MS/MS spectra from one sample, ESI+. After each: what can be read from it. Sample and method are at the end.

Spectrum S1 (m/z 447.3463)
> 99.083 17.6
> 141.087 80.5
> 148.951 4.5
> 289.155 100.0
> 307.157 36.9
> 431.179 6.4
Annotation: Ion formula probably C28H47O4+. Much of the strong signal is not assigned to this ion. Retention 53.3 min.

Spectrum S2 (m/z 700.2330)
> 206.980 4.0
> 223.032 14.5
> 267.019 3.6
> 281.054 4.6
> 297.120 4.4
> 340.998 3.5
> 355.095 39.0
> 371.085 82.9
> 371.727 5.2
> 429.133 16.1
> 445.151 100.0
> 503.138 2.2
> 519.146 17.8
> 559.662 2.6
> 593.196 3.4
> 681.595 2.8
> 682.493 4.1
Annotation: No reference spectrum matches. Formula candidates: C33H38N3O14+ (score 0.12, explains 81%). Retention 53.4 min.

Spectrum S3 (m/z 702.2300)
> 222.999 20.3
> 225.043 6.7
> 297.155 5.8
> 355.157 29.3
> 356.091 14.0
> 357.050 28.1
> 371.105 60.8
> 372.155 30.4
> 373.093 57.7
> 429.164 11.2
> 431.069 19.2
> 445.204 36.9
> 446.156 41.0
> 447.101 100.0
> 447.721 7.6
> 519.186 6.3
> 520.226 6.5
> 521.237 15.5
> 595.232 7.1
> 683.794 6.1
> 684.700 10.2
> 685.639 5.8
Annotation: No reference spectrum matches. Formula: undetermined. Retention 53.5 min.

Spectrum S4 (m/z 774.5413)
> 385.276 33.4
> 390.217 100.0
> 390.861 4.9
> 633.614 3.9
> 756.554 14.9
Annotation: Composition C45H77NO7P+; not identified further. Class: Glycerophospholipids. This scan alone may not settle the call. Confidence 0.96. Retention 53.6 min.

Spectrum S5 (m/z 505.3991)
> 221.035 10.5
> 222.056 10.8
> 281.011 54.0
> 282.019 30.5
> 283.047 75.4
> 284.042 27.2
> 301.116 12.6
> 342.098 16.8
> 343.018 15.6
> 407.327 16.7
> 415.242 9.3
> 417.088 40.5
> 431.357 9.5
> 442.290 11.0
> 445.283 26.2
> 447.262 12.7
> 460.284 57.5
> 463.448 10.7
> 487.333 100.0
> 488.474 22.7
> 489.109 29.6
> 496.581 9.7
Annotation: Likely siloxane background ion. This scan alone may not settle the call. Confidence 0.93. Retention 53.7 min.

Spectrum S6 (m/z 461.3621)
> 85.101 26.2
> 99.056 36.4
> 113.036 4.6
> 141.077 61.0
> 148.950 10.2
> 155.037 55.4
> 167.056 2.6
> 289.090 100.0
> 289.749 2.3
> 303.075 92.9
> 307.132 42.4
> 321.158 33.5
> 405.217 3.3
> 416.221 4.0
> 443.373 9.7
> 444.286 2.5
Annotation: Ion formula probably C29H49O4+. This scan alone may not settle the call. Much of the strong signal is not assigned to this ion. Retention 53.7 min.

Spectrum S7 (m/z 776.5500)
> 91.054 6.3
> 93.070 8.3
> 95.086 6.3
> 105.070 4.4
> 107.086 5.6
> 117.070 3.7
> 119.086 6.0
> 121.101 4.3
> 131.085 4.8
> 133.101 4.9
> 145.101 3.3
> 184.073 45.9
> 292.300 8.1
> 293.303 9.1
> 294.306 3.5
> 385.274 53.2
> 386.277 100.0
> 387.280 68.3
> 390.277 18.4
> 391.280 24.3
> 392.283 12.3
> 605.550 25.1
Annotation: Ion formula probably C45H77NO7P+. What was isolated is the M+2 isotope of that ion. Confidence 0.67. Retention 53.7 min.

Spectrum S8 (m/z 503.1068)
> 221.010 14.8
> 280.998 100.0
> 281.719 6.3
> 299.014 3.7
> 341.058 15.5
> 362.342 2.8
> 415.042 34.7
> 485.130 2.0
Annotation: Likely siloxane background ion. This scan alone may not settle the call. Confidence 0.93. Retention 53.7 min.

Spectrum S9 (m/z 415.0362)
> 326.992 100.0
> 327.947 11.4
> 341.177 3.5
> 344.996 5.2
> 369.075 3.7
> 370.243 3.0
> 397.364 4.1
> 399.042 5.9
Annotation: Likely inorganic or metal-containing ion. This scan alone may not settle the call. Confidence 0.78. Retention 53.8 min.

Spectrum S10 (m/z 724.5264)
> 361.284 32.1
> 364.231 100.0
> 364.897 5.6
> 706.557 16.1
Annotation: Ion formula probably C41H75NO7P+. Confidence 0.56. Retention 53.9 min.

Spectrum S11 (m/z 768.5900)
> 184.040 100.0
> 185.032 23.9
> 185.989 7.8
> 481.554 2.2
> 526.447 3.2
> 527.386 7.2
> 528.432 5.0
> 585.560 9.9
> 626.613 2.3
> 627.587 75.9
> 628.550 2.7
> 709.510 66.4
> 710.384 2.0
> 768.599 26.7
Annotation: Ion formula probably C44H83NO7P+. This scan alone may not settle the call. Confidence 0.71. Retention 54.1 min.
Annotated peaks: 184.040: C11H6NO2+; 527.386: C30H56O5P+; 585.560: C40H73O2+ (C4H10NO5P lost); 768.599: precursor

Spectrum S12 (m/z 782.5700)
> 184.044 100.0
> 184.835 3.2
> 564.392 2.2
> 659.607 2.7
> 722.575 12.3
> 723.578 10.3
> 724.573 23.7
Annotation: Composition C44H81NO8P+; not identified further. Retention 54.1 min.

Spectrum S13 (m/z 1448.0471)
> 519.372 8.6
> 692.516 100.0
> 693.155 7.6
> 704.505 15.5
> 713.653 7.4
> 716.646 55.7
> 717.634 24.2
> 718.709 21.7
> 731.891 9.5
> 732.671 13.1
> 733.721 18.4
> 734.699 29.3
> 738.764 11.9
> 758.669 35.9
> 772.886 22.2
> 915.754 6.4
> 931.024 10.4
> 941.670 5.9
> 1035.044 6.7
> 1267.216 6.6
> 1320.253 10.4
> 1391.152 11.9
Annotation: Ion formula probably C82H149N2O14P2+. This ion alone may not settle the call. Much of the strong signal is not assigned to this ion. Retention 54.1 min.

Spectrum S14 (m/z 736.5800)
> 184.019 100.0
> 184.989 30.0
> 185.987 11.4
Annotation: Ion formula probably C40H83NO8P+. This scan alone may not settle the call. Much of the strong signal is not assigned to this ion. Retention 54.3 min.

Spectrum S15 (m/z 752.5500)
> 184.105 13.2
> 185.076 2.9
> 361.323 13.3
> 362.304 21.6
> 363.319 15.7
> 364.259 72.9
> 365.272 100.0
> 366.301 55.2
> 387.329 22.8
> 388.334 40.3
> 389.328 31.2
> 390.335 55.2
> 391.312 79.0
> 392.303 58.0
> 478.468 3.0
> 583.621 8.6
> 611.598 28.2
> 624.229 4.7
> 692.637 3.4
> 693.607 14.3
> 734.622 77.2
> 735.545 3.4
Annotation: Ion formula probably C43H77NO7P+. What was isolated is the M+2 isotope of that ion. Confidence 0.53. Retention 54.5 min.

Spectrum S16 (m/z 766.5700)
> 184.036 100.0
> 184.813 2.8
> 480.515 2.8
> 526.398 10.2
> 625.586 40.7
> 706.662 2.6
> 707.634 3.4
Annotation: Ion formula probably C44H81NO7P+. This scan alone may not settle the call. Retention 54.6 min.

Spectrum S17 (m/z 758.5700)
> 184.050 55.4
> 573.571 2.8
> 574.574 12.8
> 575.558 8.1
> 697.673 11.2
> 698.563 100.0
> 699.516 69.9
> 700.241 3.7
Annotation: Composition C42H81NO8P+; not identified further. Class: Glycerophospholipids. This scan alone may not settle the call. Confidence 0.91. Retention 54.6 min.

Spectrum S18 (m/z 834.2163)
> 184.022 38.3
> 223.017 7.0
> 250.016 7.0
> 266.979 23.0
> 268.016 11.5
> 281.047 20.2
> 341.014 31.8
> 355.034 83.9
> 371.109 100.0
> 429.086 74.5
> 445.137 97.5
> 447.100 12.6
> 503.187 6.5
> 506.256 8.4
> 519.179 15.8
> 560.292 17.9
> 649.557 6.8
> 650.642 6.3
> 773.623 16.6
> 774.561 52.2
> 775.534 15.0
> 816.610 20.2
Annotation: Likely siloxane background ion. This scan alone may not settle the call. Confidence 0.93. Retention 54.7 min.

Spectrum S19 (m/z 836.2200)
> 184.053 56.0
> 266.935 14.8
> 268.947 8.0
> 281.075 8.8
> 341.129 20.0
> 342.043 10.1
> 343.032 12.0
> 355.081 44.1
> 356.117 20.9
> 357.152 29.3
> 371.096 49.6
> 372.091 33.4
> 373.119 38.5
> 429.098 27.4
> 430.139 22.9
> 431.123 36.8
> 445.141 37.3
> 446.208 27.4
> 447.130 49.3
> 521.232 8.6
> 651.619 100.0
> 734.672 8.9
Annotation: Likely siloxane background ion. This scan alone may not settle the call. Confidence 0.91. Retention 54.7 min.

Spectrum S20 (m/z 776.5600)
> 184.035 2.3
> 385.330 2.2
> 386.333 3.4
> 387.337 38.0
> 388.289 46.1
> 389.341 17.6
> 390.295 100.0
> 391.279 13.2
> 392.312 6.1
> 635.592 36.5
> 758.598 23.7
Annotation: Ion formula probably C45H79NO7P+. This scan alone may not settle the call. Retention 54.8 min.

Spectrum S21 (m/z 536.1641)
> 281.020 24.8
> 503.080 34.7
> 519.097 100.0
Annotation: Likely siloxane background ion. This scan alone may not settle the call. Confidence 0.93. Retention 54.8 min.

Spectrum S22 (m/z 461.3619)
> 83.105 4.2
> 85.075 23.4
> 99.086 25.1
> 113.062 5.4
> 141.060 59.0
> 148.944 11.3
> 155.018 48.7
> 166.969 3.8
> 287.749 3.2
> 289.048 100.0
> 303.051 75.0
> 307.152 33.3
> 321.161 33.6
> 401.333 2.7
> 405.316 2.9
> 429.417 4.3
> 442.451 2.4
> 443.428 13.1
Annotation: Ion formula probably C29H49O4+. This scan alone may not settle the call. Much of the strong signal is not assigned to this ion. Retention 54.9 min.

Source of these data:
Species: Mus musculus
MS platform: LTQ Orbitrap Velos
Preparation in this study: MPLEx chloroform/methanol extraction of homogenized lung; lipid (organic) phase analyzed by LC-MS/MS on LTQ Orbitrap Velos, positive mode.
Material: lung
Time: 2 days
Method: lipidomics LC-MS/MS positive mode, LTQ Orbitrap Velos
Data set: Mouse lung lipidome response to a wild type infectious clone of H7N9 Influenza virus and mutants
